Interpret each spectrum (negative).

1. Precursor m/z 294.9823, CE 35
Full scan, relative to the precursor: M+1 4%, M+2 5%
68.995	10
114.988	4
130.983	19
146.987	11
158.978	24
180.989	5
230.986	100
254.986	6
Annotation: Likely inorganic or metal-containing ion. Confidence 0.80. Retention 518 s.

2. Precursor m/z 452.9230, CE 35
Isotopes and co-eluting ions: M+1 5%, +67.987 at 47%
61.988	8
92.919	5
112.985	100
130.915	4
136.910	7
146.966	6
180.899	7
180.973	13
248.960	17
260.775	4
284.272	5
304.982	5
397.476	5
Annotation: Likely inorganic or metal-containing ion. Confidence 0.80. Retention 518 s.

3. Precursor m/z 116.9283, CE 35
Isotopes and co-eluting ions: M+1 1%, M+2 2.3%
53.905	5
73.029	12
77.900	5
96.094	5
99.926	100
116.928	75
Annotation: Likely inorganic or metal-containing ion. Confidence 0.65. Retention 519 s.

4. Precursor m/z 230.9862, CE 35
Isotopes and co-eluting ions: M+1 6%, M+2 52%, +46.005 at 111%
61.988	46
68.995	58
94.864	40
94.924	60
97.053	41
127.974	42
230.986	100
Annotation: Likely inorganic or metal-containing ion. This scan alone may not settle the call. Confidence 0.78. Retention 519 s.

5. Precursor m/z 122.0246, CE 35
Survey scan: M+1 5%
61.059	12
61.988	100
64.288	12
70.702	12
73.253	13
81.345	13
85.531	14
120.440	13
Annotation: Tentative composition C6H4NO2-. This scan alone may not settle the call. Much of the strong signal is not assigned to this ion. Retention 520 s.

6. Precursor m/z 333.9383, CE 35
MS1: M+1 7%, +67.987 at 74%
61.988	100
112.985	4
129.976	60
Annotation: Likely salt cluster ion: C4NO7F6Na2-. Confidence 0.96. Retention 522 s.

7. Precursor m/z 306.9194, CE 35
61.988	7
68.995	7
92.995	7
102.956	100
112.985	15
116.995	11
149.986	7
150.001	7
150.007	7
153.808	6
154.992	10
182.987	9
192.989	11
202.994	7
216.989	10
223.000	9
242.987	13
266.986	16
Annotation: Likely salt cluster ion: C4H4O8ClNa4-. This scan alone may not settle the call. Confidence 0.83. The spectrum may be mixed. Retention 522 s.

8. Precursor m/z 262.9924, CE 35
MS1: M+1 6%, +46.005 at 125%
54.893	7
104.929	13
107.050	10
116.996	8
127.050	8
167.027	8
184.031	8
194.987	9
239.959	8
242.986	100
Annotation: Likely inorganic or metal-containing ion. Confidence 0.80. Retention 523 s.

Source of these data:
Organism: Vibrio cholerae
MS platform: Thermo Fusion Orbitrap
Method: rp neg
Strain: N16961 background
Material: bacterial cells
Sample: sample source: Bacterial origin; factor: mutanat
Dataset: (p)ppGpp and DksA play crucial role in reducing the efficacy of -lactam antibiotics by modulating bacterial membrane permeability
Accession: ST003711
